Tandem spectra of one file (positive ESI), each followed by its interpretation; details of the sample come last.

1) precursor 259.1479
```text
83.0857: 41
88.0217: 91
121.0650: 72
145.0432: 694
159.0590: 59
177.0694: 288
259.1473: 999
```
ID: Fragments with one fitting formula: 83.0857 C6H11+. Elutes at 4.1 min.

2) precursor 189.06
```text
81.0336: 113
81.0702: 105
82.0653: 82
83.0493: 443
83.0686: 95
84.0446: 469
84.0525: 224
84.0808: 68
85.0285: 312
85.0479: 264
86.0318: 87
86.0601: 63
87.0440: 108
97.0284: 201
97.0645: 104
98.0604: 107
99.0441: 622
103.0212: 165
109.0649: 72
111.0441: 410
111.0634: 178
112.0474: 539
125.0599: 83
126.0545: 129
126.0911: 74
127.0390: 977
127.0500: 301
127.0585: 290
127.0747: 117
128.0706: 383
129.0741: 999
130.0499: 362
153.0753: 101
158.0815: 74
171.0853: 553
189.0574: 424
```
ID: Fragments with one fitting formula: 127.0390 C6H7O3+, 125.0599 C7H9O2+, 111.0441 C6H7O2+, 109.0649 C7H9O+, 99.0441 C5H7O2+, 85.0285 C4H5O2+, 83.0493 C5H7O+, 81.0702 C6H9+, 81.0336 C5H5O+. Elutes at 0.8 min.

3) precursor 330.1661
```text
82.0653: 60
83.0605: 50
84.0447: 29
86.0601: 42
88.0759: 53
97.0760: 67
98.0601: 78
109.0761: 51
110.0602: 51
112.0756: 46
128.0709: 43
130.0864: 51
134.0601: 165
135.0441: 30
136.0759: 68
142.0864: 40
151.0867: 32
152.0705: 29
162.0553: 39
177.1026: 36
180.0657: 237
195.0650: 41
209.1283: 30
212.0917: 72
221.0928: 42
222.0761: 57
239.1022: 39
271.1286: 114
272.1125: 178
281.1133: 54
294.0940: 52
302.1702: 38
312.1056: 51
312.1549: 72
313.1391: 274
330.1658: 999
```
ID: Fragments with one fitting formula: 152.0705 C8H10NO2+, 151.0867 C8H11N2O+, 142.0864 C7H12NO2+, 136.0759 C8H10NO+, 130.0864 C6H12NO2+, 128.0709 C6H10NO2+, 112.0756 C6H10NO+, 110.0602 C6H8NO+, 109.0761 C6H9N2+, 98.0601 C5H8NO+, 97.0760 C5H9N2+, 88.0759 C4H10NO+, 86.0601 C4H8NO+, 84.0447 C4H6NO+, 83.0605 C4H7N2+, 82.0653 C5H8N+. Often a marker: 136.0759 (tyrosine immonium); isomers are possible. Elutes at 0.9 min.

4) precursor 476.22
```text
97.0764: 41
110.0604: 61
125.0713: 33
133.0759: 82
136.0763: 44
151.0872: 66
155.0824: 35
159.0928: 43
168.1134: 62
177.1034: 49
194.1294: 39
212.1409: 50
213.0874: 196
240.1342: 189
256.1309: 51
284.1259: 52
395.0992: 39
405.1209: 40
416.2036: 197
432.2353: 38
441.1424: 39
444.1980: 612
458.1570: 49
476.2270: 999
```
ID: Fragments with one fitting formula: 168.1134 C8H14N3O+, 151.0872 C8H11N2O+, 136.0763 C8H10NO+, 133.0759 C8H9N2+, 125.0713 C6H9N2O+, 110.0604 C6H8NO+, 97.0764 C5H9N2+. Elutes at 2.4 min.

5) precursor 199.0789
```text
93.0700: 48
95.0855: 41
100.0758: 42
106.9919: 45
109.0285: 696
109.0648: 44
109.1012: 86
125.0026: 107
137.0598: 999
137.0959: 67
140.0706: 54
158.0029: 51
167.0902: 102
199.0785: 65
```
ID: Fragments with one fitting formula: 137.0959 C9H13O+, 137.0598 C8H9O2+, 109.1012 C8H13+, 109.0285 C6H5O2+. Elutes at 1.9 min.

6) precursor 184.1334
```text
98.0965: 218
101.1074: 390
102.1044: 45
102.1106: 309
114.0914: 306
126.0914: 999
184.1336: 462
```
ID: Fragments with one fitting formula: 126.0914 C7H12NO+, 114.0914 C6H12NO+, 98.0965 C6H12N+. Elutes at 4.1 min.

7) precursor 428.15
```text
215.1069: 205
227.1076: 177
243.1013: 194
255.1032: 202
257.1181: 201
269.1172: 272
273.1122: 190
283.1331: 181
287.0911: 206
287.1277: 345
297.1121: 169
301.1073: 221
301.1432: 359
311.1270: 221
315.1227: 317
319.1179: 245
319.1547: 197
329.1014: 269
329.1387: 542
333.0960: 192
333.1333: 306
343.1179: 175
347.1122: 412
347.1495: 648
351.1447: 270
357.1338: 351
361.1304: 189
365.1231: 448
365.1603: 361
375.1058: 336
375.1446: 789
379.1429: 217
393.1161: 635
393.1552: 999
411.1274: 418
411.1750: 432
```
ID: No annotation. Elutes at 4.6 min.

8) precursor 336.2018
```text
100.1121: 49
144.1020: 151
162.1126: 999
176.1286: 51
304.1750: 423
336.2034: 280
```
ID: Fragments with one fitting formula: 162.1126 C7H16NO3+, 144.1020 C7H14NO2+. Elutes at 1.2 min.

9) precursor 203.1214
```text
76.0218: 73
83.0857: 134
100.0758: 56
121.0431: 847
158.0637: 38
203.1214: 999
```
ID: Fragments with one fitting formula: 100.0758 C5H10NO+, 83.0857 C6H11+. Elutes at 4.4 min.

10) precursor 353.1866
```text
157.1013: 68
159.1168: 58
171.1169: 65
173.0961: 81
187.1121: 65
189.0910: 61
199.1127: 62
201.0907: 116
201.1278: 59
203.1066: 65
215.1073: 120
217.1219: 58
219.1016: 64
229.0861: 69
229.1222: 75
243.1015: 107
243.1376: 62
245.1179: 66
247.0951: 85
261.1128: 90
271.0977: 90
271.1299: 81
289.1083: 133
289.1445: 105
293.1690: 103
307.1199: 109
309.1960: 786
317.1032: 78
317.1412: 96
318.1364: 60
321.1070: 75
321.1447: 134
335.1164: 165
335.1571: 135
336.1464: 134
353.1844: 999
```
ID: Fragments with one fitting formula: 171.1169 C13H15+, 159.1168 C12H15+, 157.1013 C12H13+. Elutes at 4.1 min.

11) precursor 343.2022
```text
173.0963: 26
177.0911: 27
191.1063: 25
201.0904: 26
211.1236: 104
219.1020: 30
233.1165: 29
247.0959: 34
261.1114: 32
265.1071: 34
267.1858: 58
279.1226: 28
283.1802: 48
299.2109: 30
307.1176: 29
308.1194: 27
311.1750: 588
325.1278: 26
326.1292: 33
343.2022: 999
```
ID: Likely calcium adduct ion: CaC14H31N4O3+. Elutes at 4.9 min.

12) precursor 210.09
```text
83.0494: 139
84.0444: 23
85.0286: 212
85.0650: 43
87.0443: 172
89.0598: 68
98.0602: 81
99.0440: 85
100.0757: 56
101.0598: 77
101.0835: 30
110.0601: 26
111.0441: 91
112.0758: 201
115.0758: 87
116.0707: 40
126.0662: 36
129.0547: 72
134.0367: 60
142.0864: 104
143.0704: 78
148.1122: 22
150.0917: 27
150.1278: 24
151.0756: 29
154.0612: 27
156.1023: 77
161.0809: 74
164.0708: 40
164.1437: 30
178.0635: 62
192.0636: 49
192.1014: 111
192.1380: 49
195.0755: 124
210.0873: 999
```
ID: Fragments with one fitting formula: 151.0756 C9H11O2+, 148.1122 C10H14N+, 143.0704 C7H11O3+, 116.0707 C5H10NO2+, 115.0758 C6H11O2+, 110.0601 C6H8NO+, 101.0598 C5H9O2+, 100.0757 C5H10NO+, 89.0598 C4H9O2+, 87.0443 C4H7O2+, 85.0650 C5H9O+, 84.0444 C4H6NO+, 83.0494 C5H7O+. Often a marker: 89.0598 (polyethylene glycol unit); isomers are possible. Elutes at 1.8 min.

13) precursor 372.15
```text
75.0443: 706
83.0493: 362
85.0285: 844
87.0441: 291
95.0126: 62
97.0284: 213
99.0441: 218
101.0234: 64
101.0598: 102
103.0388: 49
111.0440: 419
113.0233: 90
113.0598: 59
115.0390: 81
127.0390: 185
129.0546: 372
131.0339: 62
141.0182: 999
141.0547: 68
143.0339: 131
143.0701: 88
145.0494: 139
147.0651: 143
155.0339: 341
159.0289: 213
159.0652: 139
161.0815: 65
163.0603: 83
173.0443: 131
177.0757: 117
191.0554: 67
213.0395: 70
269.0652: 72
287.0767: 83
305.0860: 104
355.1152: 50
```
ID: Fragments with one fitting formula: 163.0603 C6H11O5+, 161.0815 C7H13O4+, 159.0652 C7H11O4+, 159.0289 C6H7O5+, 155.0339 C7H7O4+, 147.0651 C6H11O4+, 145.0494 C6H9O4+, 143.0701 C7H11O3+, 143.0339 C6H7O4+, 141.0547 C7H9O3+, 141.0182 C6H5O4+, 131.0339 C5H7O4+, 129.0546 C6H9O3+, 127.0390 C6H7O3+, 115.0390 C5H7O3+, 113.0598 C6H9O2+, 113.0233 C5H5O3+, 111.0440 C6H7O2+, 101.0598 C5H9O2+, 101.0234 C4H5O3+, 99.0441 C5H7O2+, 97.0284 C5H5O2+, 95.0126 C5H3O2+, 87.0441 C4H7O2+, 85.0285 C4H5O2+, 83.0493 C5H7O+, 75.0443 C3H7O2+. Elutes at 1.0 min.

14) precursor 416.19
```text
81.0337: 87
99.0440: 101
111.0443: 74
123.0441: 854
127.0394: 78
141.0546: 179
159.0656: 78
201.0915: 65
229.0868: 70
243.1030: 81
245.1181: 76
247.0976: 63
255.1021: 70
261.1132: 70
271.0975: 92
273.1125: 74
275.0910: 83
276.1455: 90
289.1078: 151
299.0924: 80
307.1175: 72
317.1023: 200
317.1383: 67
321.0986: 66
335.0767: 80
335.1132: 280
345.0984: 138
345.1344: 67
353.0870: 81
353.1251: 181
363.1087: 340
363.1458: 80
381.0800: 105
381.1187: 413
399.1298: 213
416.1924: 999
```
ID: Fragments with one fitting formula: 159.0656 C7H11O4+, 141.0546 C7H9O3+, 127.0394 C6H7O3+, 123.0441 C7H7O2+, 111.0443 C6H7O2+, 99.0440 C5H7O2+, 81.0337 C5H5O+. Elutes at 2.7 min.

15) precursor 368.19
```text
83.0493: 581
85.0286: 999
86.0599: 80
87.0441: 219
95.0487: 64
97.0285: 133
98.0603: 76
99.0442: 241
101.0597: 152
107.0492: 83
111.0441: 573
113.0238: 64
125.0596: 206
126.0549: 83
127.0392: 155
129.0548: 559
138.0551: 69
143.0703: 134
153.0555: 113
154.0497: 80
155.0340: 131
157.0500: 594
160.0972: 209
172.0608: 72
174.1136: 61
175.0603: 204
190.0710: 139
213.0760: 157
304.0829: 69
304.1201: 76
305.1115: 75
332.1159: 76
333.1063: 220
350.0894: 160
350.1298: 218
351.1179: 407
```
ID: Fragments with one fitting formula: 172.0608 C7H10NO4+, 160.0972 C7H14NO3+, 157.0500 C7H9O4+, 155.0340 C7H7O4+, 154.0497 C7H8NO3+, 143.0703 C7H11O3+, 138.0551 C7H8NO2+, 129.0548 C6H9O3+, 127.0392 C6H7O3+, 126.0549 C6H8NO2+, 125.0596 C7H9O2+, 113.0238 C5H5O3+, 111.0441 C6H7O2+, 107.0492 C7H7O+, 101.0597 C5H9O2+, 99.0442 C5H7O2+, 98.0603 C5H8NO+, 97.0285 C5H5O2+, 95.0487 C6H7O+, 87.0441 C4H7O2+, 86.0599 C4H8NO+, 85.0286 C4H5O2+, 83.0493 C5H7O+. Elutes at 1.7 min.

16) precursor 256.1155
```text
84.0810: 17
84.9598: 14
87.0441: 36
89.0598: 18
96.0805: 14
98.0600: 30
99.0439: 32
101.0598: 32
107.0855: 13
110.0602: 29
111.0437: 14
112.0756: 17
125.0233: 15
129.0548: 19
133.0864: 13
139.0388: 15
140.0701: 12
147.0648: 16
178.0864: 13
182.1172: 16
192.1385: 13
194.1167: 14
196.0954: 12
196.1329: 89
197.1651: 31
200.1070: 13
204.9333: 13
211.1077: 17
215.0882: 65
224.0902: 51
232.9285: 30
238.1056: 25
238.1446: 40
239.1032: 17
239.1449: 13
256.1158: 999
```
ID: Fragments with one fitting formula: 133.0864 C6H13O3+, 129.0548 C6H9O3+, 112.0756 C6H10NO+, 101.0598 C5H9O2+, 99.0439 C5H7O2+, 98.0600 C5H8NO+, 96.0805 C6H10N+, 89.0598 C4H9O2+, 87.0441 C4H7O2+, 84.0810 C5H10N+. Often a marker: 89.0598 (polyethylene glycol unit), 84.0810 (lysine or pipecolate immonium); isomers are possible. Elutes at 1.8 min.

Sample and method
Source given for the study: environmental samples
Acquired on: Q Exactive
Study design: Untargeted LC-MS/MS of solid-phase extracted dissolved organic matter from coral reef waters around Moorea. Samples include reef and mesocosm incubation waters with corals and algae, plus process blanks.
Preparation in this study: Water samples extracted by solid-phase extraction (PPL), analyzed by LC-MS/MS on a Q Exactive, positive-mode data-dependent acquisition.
Extract: solid-phase extraction (PPL)
Setting: coral reef, Moorea
Material: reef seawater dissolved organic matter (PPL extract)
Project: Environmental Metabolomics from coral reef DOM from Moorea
